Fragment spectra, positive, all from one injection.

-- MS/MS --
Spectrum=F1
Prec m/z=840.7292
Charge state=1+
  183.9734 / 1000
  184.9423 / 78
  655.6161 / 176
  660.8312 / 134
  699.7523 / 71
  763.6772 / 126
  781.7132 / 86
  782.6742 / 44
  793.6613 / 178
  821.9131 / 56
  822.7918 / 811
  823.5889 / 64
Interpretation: Tentative composition C50H98NO8+. Much of the strong signal is not assigned to this ion. Eluted at 3920 s.

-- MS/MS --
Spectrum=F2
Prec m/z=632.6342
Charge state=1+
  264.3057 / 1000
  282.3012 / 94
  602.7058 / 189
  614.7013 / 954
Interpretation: Reads as inorganic or metal-containing ion. (p = 0.80). Eluted at 3930 s.

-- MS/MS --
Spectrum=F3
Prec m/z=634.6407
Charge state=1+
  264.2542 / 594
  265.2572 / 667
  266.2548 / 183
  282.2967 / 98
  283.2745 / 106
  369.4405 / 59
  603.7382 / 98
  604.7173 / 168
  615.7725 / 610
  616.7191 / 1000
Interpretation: Tentative composition C42H82NO2+. The selected precursor is its M+2 isotope peak. Eluted at 3938 s.

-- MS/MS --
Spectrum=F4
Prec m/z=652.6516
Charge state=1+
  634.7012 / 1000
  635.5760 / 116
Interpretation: Reads as inorganic or metal-containing ion. (p = 0.65). Eluted at 3939 s.

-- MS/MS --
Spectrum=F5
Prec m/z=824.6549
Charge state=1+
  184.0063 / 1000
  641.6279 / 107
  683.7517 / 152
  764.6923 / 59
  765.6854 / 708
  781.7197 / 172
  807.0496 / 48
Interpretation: Tentatively the lipid PC 40:2 (C48H92NO8P, [M+H-H2O]+). Eluted at 3950 s.

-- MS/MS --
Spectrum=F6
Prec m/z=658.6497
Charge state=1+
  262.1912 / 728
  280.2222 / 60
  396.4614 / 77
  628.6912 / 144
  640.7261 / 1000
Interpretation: Ion formula C44H84NO2+; adduct and structure open. A better scan would help confirm this. Much of the strong signal is not assigned to this ion. Eluted at 3967 s.

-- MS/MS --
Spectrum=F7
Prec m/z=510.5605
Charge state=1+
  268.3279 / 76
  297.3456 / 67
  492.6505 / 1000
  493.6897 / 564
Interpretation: Ion formula C34H72NO+; adduct and structure open. A better scan would help confirm this. Eluted at 3968 s.

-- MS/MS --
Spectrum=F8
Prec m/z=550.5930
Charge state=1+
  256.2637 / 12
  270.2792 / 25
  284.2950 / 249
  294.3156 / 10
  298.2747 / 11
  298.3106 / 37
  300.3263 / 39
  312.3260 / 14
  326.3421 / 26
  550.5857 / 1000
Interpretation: Formula candidates: C37H76NO+, score 0.90. The first would be C37H75NO as [M+H]+. Assuming C37H76NO+: main product ions: 326.3421 C21H44NO+, 312.3260 C20H42NO+, 300.3263 C19H42NO+, 298.3106 C19H40NO+, 294.3156 C20H40N+, 284.2950 C18H38NO+, 270.2792 C17H36NO+, 256.2637 C16H34NO+. Eluted at 3973 s.

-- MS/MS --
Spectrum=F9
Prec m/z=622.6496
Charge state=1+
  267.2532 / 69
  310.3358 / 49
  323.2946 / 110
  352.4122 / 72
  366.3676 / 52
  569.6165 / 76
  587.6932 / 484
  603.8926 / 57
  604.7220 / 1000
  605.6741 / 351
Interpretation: Ion formula C41H84NO2+; adduct and structure open. A better scan would help confirm this. Eluted at 3975 s.

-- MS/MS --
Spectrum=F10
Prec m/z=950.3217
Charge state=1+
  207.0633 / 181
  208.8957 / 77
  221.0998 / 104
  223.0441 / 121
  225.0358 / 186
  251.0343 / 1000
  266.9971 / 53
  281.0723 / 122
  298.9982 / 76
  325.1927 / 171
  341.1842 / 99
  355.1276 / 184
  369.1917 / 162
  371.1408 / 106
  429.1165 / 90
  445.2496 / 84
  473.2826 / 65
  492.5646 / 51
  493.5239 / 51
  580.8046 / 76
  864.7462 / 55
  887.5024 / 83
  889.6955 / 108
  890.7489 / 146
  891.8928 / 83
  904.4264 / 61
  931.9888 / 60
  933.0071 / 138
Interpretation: Reads as siloxane background ion. A better scan would help confirm this. (p = 0.93). Eluted at 3977 s.

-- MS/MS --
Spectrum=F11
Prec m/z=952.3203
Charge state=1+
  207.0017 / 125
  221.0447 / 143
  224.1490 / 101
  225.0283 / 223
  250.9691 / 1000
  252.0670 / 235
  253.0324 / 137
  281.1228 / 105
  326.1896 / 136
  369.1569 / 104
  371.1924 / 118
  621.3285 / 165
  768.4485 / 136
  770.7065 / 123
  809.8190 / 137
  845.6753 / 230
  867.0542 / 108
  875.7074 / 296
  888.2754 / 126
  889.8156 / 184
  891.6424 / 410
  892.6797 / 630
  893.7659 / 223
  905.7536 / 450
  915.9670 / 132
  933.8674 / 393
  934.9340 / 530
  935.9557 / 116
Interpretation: Reads as siloxane background ion. A better scan would help confirm this. (p = 0.93). Eluted at 3979 s.

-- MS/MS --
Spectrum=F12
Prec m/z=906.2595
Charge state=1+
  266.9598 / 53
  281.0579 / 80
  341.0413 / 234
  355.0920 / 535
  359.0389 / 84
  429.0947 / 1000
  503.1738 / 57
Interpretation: Reads as siloxane background ion. A better scan would help confirm this. (p = 0.93). Eluted at 3982 s.

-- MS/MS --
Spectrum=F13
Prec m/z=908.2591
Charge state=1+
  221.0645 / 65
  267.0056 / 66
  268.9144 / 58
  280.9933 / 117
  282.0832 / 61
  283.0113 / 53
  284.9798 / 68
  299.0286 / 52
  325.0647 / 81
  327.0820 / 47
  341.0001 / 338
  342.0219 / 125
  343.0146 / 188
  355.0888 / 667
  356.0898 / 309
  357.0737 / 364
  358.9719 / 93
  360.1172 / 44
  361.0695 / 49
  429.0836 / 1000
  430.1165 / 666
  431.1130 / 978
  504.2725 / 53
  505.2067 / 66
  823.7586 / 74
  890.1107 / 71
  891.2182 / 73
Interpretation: Reads as siloxane background ion. A better scan would help confirm this. (p = 0.93). Eluted at 3983 s.

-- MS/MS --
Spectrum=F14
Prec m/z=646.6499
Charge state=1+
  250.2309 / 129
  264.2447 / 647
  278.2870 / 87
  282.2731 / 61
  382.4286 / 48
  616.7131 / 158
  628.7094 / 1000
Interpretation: Ion formula C43H84NO2+; adduct and structure open. A better scan would help confirm this. Much of the strong signal is not assigned to this ion. Eluted at 3991 s.

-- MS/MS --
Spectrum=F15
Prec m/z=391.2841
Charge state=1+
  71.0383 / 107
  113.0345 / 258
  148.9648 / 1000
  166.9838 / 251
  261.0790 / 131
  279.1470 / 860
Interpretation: Tentative composition C24H39O4+. A better scan would help confirm this. Much of the strong signal is not assigned to this ion. Eluted at 4002 s.

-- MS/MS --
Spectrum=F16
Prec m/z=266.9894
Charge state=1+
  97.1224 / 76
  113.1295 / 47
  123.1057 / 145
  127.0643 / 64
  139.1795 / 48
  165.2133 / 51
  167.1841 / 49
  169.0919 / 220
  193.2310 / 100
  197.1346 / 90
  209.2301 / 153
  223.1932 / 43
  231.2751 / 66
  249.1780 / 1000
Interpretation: Reads as inorganic or metal-containing ion. A better scan would help confirm this. (p = 0.78). Eluted at 4008 s.

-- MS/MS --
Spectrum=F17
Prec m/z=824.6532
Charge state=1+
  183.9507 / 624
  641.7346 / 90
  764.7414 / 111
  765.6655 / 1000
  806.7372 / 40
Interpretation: Tentative composition C48H91NO7P+. Eluted at 4013 s.

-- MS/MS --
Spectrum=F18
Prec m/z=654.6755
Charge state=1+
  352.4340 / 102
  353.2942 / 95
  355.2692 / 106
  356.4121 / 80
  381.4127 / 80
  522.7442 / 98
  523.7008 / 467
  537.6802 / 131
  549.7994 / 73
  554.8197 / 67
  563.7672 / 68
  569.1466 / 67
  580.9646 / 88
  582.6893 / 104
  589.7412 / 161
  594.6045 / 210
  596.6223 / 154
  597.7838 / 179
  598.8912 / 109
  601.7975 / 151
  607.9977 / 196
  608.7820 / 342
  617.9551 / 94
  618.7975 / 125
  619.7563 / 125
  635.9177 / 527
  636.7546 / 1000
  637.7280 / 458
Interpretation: Reads as inorganic or metal-containing ion. (p = 0.65). Eluted at 4015 s.

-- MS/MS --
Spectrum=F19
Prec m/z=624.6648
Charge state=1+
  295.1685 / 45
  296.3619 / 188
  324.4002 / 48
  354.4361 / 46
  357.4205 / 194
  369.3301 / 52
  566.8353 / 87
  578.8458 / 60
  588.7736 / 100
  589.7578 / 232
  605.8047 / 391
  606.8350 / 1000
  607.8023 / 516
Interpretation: Reads as inorganic or metal-containing ion. (p = 0.80). Eluted at 4020 s.

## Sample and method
Organism or sample type: Homo sapiens
MS platform: LTQ Orbitrap Velos
Study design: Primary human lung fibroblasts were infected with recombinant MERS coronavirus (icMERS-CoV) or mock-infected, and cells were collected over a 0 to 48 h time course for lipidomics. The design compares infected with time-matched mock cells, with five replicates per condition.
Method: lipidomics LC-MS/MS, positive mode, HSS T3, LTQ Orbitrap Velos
Time: 0 h
Material: primary lung fibroblasts
Treatment: icMERS-CoV infection
Title: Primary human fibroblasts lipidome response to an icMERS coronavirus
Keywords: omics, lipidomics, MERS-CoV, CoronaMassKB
